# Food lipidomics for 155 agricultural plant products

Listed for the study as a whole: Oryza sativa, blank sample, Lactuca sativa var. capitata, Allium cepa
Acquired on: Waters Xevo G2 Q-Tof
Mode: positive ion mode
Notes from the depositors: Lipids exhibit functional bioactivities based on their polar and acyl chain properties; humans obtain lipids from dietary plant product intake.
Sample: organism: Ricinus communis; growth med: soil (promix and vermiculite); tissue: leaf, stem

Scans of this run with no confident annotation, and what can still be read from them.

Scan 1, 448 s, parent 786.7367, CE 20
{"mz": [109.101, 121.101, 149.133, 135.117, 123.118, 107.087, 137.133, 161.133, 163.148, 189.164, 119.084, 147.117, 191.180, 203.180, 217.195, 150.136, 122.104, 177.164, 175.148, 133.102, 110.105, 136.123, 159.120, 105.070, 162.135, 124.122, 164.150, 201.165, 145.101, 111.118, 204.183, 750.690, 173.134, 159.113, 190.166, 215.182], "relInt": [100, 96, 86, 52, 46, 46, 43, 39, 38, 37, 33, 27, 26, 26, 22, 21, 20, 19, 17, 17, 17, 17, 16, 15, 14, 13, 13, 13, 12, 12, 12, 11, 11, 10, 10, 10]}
Fragments with one fitting formula: 163.148 C12H19+, 161.133 C12H17+, 149.133 C11H17+, 147.117 C11H15+, 145.101 C11H13+, 137.133 C10H17+, 135.117 C10H15+, 133.102 C10H13+, 123.118 C9H15+, 109.101 C8H13+, 105.070 C8H9+.

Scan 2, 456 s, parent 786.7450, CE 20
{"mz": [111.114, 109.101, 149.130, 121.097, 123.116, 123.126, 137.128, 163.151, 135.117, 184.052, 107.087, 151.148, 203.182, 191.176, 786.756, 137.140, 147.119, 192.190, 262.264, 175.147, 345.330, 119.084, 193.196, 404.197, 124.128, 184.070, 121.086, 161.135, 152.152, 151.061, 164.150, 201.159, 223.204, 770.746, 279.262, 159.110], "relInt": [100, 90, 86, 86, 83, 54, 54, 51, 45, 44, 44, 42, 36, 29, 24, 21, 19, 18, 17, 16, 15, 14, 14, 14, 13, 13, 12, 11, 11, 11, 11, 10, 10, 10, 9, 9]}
Fragments with one fitting formula: 151.148 C11H19+, 135.117 C10H15+, 123.116 C9H15+, 109.101 C8H13+, 107.087 C8H11+.

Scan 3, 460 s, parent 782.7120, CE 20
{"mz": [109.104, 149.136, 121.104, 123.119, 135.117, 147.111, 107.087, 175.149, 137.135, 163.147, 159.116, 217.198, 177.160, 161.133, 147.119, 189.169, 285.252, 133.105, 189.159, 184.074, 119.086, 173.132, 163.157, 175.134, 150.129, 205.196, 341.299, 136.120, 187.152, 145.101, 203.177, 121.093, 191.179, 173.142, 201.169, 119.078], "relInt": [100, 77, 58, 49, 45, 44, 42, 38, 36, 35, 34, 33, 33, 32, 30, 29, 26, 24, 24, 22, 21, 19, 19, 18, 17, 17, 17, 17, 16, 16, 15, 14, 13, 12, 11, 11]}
Fragments with one fitting formula: 161.133 C12H17+, 159.116 C12H15+, 145.101 C11H13+, 135.117 C10H15+, 119.086 C9H11+.

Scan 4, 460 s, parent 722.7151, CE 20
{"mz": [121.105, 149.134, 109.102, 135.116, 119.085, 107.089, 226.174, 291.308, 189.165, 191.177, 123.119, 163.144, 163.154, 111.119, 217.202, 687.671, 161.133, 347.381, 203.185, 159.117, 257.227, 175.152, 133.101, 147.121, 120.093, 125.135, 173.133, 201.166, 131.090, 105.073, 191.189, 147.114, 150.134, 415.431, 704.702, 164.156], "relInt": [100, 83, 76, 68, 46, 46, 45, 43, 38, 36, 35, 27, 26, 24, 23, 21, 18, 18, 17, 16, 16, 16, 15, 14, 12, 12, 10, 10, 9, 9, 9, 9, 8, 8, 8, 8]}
Fragments with one fitting formula: 173.133 C13H17+, 163.154 C6H19N4O+, 161.133 C12H17+, 159.117 C12H15+, 149.134 C11H17+, 133.101 C10H13+, 109.102 C8H13+.

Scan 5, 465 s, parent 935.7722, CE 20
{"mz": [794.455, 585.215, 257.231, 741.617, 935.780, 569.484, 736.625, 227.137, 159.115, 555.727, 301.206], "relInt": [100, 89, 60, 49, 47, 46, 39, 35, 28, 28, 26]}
Best ion formula, uncertain: C59H103N2O6+. Another ion of the same compound would help confirm this.

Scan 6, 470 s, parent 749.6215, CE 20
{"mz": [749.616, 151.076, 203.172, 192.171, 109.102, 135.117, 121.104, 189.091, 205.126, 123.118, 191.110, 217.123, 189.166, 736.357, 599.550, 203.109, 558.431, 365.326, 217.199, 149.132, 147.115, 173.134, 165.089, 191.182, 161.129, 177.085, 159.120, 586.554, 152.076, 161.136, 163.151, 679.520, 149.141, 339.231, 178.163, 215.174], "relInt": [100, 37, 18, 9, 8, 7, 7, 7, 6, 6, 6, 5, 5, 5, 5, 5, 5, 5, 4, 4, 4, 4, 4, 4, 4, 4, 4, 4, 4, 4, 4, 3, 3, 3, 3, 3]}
Fragments with one fitting formula: 173.134 C13H17+, 149.132 C11H17+, 135.117 C10H15+, 109.102 C8H13+.

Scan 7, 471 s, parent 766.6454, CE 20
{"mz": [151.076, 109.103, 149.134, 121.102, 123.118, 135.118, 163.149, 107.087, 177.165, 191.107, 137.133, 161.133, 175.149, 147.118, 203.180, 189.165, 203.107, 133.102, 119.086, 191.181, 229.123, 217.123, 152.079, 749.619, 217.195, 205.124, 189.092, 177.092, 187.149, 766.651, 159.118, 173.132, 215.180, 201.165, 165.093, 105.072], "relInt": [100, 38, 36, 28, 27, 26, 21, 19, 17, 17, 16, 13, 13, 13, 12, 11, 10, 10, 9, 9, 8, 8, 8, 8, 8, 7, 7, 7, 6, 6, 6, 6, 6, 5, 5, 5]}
Likely formula C53H80O2 ([M+NH4]+, ion C53H84NO2+).
Structure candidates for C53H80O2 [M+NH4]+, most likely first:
Plastoquinone, CC(C)=CCCC(C)=CCCC(C)=CCCC(C)=CCCC(C)=CCCC(C)=CCCC(C)=CCCC(C)=CCCC(C)=CCC1=CC(=O)C(C)=C(C)C1=O, p=46%
CC(C)=CCCC(C)=CCCC(C)=CCCC(C)=CCCC(C)=CCCC=C(C)CCC(C)=CCCC(C)=CCCC(C)=CCC1=CC(=O)C(C)=C(C)C1=O, p=4%
other, p=50%
Peak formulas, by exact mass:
766.651 = C53H84NO2+ precursor
749.619 = C53H81O2+ (loss of NH3)
229.123 = C15H17O2+
217.195 = C16H25+
217.123 = C14H17O2+
215.180 = C16H23+
203.180 = C15H23+
203.107 = C13H15O2+
191.107 = C12H15O2+
189.092 = C12H13O2+
187.149 = C14H19+
177.165 = C13H21+
175.149 = C13H19+
173.132 = C13H17+
163.149 = C12H19+
161.133 = C12H17+
159.118 = C12H15+
151.076 = C9H11O2+
149.134 = C11H17+
147.118 = C11H15+
137.133 = C10H17+
133.102 = C10H13+
123.118 = C9H15+
119.086 = C9H11+

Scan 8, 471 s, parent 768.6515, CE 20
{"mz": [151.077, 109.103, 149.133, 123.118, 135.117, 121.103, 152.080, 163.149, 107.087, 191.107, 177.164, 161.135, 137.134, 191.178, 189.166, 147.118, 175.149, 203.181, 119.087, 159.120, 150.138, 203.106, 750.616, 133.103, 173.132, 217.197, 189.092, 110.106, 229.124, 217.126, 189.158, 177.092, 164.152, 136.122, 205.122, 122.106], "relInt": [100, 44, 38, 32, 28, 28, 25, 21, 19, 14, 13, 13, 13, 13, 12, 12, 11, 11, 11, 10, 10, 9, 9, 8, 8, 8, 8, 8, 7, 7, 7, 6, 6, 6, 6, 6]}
Best ion formula, uncertain: C53H84NO2+. The selected precursor is its M+2 isotope peak.

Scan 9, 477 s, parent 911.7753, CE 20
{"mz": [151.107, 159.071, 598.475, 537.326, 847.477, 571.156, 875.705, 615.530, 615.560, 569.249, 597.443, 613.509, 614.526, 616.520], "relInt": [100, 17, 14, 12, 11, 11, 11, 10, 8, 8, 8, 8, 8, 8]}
Best ion formula, uncertain: C57H103N2O6+. Another ion of the same compound would help confirm this.
Peak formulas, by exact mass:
615.530 = C35H71N2O6+
151.107 = C5H15N2O3+

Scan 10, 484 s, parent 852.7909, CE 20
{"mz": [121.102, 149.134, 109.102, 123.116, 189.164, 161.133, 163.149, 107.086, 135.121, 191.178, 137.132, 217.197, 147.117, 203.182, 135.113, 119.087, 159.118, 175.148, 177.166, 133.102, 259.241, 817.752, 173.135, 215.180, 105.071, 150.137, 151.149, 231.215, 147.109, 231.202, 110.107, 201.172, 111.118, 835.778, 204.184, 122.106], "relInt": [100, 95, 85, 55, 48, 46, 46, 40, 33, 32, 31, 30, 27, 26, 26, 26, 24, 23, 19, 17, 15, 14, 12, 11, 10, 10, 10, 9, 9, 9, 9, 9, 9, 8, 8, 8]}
Fragments with one fitting formula: 163.149 C12H19+, 161.133 C12H17+, 151.149 C11H19+, 149.134 C11H17+, 147.117 C11H15+, 137.132 C10H17+, 123.116 C9H15+, 111.118 C8H15+, 109.102 C8H13+, 107.086 C8H11+.

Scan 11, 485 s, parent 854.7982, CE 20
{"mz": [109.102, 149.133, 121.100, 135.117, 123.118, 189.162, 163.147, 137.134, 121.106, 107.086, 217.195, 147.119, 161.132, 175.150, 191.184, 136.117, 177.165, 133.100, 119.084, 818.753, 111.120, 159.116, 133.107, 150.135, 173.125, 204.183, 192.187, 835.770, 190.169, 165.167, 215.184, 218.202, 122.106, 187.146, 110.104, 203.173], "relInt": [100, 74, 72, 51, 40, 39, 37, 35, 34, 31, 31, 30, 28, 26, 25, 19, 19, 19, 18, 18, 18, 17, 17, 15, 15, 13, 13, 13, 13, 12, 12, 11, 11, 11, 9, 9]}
Fragments with one fitting formula: 161.132 C12H17+, 159.116 C12H15+, 149.133 C11H17+, 135.117 C10H15+, 123.118 C9H15+, 109.102 C8H13+, 107.086 C8H11+.

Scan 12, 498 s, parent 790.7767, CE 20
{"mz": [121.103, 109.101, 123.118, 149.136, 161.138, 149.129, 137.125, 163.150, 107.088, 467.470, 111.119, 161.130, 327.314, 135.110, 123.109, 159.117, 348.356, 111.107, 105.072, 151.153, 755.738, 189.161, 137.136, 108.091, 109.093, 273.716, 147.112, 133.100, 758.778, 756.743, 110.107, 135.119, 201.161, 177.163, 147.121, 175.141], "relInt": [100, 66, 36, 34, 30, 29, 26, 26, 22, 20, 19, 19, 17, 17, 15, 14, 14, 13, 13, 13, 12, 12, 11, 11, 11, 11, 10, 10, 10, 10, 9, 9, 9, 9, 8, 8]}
Fragments with one fitting formula: 159.117 C12H15+, 147.112 C6H15N2O2+, 123.118 C9H15+, 109.101 C8H13+.

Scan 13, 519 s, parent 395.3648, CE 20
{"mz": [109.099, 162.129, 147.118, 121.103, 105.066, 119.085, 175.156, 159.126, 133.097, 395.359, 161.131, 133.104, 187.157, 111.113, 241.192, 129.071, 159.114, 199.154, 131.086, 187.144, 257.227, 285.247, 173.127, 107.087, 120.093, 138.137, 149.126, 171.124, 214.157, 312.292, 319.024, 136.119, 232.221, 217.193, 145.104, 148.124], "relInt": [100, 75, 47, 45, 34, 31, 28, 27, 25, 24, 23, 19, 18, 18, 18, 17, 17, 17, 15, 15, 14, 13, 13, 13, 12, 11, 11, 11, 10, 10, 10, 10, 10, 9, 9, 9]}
Best ion formula, uncertain: C29H47+. May be an in-source fragment. Some main peaks are unassigned, so the spectrum may be mixed.

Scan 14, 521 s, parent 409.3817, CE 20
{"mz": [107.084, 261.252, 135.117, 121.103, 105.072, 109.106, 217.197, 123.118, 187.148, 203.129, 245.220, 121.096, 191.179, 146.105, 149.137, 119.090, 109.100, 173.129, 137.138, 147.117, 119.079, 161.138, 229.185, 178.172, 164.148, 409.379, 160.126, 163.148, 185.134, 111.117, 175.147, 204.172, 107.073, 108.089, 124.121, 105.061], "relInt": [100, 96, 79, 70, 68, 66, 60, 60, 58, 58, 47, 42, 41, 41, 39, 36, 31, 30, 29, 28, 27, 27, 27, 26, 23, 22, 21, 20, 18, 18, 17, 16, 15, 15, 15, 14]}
Best ion formula, uncertain: C30H49+. A better scan would help confirm this. Some main peaks are unassigned, so the spectrum may be mixed.

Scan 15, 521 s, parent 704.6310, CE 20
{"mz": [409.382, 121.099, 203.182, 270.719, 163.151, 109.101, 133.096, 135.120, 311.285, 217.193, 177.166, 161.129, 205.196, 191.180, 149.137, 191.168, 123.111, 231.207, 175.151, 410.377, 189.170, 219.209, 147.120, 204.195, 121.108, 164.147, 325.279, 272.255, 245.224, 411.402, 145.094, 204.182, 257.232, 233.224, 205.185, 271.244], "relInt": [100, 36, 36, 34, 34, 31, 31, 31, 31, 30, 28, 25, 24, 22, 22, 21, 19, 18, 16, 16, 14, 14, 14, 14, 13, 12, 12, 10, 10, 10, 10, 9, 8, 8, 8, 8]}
Ion formula C48H82NO2+; adduct and structure open. Some main peaks are unassigned, so the spectrum may be mixed.

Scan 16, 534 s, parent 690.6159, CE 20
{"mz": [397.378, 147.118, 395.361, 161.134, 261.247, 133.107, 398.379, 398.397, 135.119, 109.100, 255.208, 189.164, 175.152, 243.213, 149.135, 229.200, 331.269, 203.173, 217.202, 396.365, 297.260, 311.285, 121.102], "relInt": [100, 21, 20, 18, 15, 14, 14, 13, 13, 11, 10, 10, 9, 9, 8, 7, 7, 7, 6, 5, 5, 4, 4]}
Ion formula C47H80NO2+; adduct and structure open. A better scan would help confirm this. Some main peaks are unassigned, so the spectrum may be mixed.
